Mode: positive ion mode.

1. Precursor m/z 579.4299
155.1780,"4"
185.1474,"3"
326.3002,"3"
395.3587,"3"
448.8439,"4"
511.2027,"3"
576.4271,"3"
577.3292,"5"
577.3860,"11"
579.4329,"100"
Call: Unassigned. Observed at 8.9 min.

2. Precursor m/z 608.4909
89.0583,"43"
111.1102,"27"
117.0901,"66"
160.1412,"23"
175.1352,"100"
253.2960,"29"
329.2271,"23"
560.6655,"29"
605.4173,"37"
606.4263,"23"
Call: Not annotated. Observed at 9.1 min.

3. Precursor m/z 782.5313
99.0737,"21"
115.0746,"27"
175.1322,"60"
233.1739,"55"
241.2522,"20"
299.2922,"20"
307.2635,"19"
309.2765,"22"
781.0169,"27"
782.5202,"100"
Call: By mass alone: 115.0746 C6H11O2+. Observed at 9.3 min.

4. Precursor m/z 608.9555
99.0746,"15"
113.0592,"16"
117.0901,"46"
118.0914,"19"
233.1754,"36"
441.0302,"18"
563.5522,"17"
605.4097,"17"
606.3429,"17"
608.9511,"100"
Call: By mass alone: 117.0901 C6H13O2+, 113.0592 C6H9O2+. Observed at 9.3 min.

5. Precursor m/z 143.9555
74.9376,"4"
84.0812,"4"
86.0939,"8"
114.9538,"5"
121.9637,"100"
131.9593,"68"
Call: Likely inorganic or metal-containing ion. This scan alone may not settle the call. Observed at 9.7 min.

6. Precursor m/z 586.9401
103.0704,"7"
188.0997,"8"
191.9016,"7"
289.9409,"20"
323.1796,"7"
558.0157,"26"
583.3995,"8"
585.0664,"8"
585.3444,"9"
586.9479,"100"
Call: Unknown. Observed at 9.8 min.

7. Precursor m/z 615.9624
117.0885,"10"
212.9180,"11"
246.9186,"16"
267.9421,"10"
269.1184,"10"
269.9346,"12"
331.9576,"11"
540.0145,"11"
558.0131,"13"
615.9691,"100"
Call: Likely inorganic or metal-containing ion. Observed at 10.3 min.

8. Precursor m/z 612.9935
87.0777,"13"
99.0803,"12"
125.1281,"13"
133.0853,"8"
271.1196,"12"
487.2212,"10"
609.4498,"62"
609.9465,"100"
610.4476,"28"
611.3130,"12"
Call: By mass alone: 133.0853 C6H13O3+, 99.0803 C6H11O+. Observed at 10.5 min.
